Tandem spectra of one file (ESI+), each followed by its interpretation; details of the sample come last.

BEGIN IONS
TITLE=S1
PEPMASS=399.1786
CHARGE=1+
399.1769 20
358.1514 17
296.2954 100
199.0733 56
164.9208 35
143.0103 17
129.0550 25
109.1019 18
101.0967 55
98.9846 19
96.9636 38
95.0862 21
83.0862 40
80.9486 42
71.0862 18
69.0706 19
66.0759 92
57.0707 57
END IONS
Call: The ion is C18H32KO7+. Another ion of the same compound would help confirm this. Eluted at 484 s. Energy setting: 27.5.

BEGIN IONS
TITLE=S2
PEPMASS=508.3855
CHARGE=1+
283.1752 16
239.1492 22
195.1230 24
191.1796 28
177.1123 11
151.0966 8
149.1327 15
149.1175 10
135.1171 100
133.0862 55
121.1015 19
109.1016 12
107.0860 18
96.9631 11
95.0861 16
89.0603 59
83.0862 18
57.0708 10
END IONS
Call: C26H54NO8+; most likely C26H50O8 as [M+NH4]+. No structure assigned. (p = 0.78). Eluted at 485 s. Energy setting: 27.5.
Peak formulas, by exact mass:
  239.1492 C10H23O6+
  195.1230 C8H19O5+
  191.1796 C14H23+
  177.1123 C8H17O4+
  151.0966 C6H15O4+
  149.1327 C11H17+
  149.1175 C7H17O3+
  133.0862 C6H13O3+
  109.1016 C8H13+
  107.0860 C8H11+
  95.0861 C7H11+
  89.0603 C4H9O2+
  83.0862 C6H11+
  57.0708 C4H9+

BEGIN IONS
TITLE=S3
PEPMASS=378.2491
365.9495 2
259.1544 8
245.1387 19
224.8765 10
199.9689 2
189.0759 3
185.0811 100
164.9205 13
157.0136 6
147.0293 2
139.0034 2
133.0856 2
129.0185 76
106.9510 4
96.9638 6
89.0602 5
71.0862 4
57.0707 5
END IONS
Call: Likely Tributyl citrate, CCCCOC(=O)CC(O)(CC(=O)OCCCC)C(=O)OCCCC (C18H32O7, [M+NH4]+). Likely class: Carboxylic acids and derivatives. (p = 0.72). Eluted at 485 s. Energy setting: 27.5.
Peak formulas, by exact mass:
  259.1544 C13H23O5+
  245.1387 C12H21O5+ (piece *C(O)(CC(=O)OCCCC)C(=O)OCCCC)
  185.0811 C9H13O4+
  157.0136 C6H5O5+
  129.0185 C5H5O4+
  89.0602 C4H9O2+
  71.0862 C5H11+
  57.0707 C4H9+ (piece *CCCC)
Structure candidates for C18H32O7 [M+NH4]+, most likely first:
  Tributyl citrate, CCCCOC(=O)CC(O)(CC(=O)OCCCC)C(=O)OCCCC: 0.72
  tris(2-methylpropyl) 2-hydroxypropane-1,2,3-tricarboxylate, CC(C)COC(=O)CC(O)(CC(=O)OCC(C)C)C(=O)OCC(C)C: 0.05
  dibutyl 2-(1-butylperoxyethenyl)-2-hydroxybutanedioate, C=C(OOCCCC)C(O)(CC(=O)OCCCC)C(=O)OCCCC: 0.03
  other: 0.20

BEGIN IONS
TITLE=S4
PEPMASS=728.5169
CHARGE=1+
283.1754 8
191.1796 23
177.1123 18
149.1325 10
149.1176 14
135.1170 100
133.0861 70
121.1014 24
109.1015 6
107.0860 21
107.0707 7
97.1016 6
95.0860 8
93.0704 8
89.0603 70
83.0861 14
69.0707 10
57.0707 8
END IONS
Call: Ion formula probably C36H74NO13+. This spectrum alone may not be enough to confirm it. (p = 0.81). Eluted at 485 s. Energy setting: 27.5.
Peak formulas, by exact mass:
  191.1796 C14H23+
  177.1123 C8H17O4+
  149.1325 C11H17+
  149.1176 C7H17O3+
  133.0861 C6H13O3+
  109.1015 C8H13+
  107.0860 C8H11+
  107.0707 C4H11O3+
  97.1016 C7H13+
  95.0860 C7H11+
  93.0704 C7H9+
  89.0603 C4H9O2+
  83.0861 C6H11+
  69.0707 C5H9+
  57.0707 C4H9+
Structure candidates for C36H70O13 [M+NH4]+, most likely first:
  CCCCCCCCCC(=O)OCCOCCOCCOCCOCCOCCOCCOCCOCCOCCOC(=O)CCCCC: 0.12
  CCCCC(CC)C(=O)OCCOCCOCCOCCOCCOCCOCCOCCOCCOCCOC(=O)C(CC)CCCC: 0.08
  CCCCCCCC(=O)OCCOCCOCCOCCOCCOCCOCCOCCOCCOCCOC(=O)C(CC)CCCC: 0.04
  other: 0.76

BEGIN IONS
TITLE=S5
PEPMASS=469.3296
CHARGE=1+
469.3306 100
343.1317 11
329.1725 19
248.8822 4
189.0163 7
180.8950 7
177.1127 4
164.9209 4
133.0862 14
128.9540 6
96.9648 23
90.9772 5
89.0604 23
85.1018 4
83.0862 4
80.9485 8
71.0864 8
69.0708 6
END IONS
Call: Ion formula probably C28H46NaO4+. Eluted at 486 s. Energy setting: 27.5.

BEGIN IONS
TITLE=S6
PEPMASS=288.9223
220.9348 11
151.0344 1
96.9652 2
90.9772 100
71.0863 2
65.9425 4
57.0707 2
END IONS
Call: Reads as inorganic or metal-containing ion. (p = 0.80). Eluted at 486 s. Energy setting: 27.5.

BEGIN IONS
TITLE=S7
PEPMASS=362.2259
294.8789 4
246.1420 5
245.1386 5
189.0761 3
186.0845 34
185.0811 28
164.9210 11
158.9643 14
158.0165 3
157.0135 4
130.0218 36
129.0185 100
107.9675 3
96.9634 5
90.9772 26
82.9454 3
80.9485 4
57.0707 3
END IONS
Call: Likely Tributyl citrate, CCCCOC(=O)CC(O)(CC(=O)OCCCC)C(=O)OCCCC (C18H32O7, [M+H]+). Likely class: Carboxylic acids and derivatives. What was isolated is the M+1 isotope of that ion. (p = 0.77). Eluted at 486 s. Energy setting: 27.5.

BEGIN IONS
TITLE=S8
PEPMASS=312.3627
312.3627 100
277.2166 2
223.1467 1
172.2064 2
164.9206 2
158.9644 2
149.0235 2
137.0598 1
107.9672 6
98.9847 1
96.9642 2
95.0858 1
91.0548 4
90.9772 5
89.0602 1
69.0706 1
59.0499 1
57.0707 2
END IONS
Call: By mass alone: 172.2064 C11H26N+, 95.0858 C7H11+, 91.0548 C7H7+, 89.0602 C4H9O2+, 69.0706 C5H9+, 59.0499 C3H7O+, 57.0707 C4H9+. The spectrum may be mixed. Eluted at 487 s. Energy setting: 27.5.

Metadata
Source: Homo sapiens
MS platform: Thermo Q Exactive Orbitrap
Material: adipose tissue
Clinical group: healthy
Extract: hexane phase (neutral lipids)
Run details: chromatography: Reversed phase; Thermo Accucore C18 (150 x 2.1mm,2.6um); extraction phase: HEX; sample source: Abdominal WAT
Data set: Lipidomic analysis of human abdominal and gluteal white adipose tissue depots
